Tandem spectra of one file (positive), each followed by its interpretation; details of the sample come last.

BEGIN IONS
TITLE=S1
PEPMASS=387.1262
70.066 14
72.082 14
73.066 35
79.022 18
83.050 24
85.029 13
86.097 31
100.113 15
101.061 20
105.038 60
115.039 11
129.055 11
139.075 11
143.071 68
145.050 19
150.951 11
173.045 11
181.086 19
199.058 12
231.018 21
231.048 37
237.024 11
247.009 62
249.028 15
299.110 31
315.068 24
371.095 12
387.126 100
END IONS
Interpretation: Low-mass fragments fit 129.055 C6H9O3+, 115.039 C5H7O3+, 101.061 C5H9O2+, 100.113 C6H14N+, 86.097 C5H12N+, 85.029 C4H5O2+, 83.050 C5H7O+, 72.082 C4H10N+, 70.066 C4H8N+. Commonly read as 86.097 (leucine or isoleucine immonium), 70.066 (proline immonium), though other structures fit. Retention 161 s.

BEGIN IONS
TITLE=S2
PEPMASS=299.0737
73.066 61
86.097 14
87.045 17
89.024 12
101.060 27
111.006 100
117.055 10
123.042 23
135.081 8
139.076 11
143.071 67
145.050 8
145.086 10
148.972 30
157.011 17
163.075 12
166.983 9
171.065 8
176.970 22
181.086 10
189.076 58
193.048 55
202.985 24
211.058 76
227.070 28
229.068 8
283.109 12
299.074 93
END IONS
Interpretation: Mass differences fit C6H8O6 to 123.042. Low-mass fragments fit 145.086 C7H13O3+, 135.081 C9H11O+, 117.055 C5H9O3+, 101.060 C5H9O2+, 89.024 C3H5O3+, 87.045 C4H7O2+, 86.097 C5H12N+. Retention 162 s.

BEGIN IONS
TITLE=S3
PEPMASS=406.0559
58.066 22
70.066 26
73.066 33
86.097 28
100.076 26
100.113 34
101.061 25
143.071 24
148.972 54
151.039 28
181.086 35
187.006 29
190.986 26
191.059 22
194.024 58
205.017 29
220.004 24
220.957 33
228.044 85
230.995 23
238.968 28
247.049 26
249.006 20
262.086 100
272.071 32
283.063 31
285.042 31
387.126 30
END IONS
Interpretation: Low-mass fragments fit 101.061 C5H9O2+, 100.113 C6H14N+, 100.076 C5H10NO+, 86.097 C5H12N+, 73.066 C4H9O+. Commonly read as 86.097 (leucine or isoleucine immonium), though other structures fit. Retention 162 s.

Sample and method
Species: Fusarium fujikuroi
MS platform: Q Exactive
Sample metadata: material: culture extract; medium: high-nitrogen ICI medium (60 mM NH4NO3); treatment: conditioned medium of R. solanacearum GMI1000 (ralsolamycin producer)
Project: Fusarium
Accession: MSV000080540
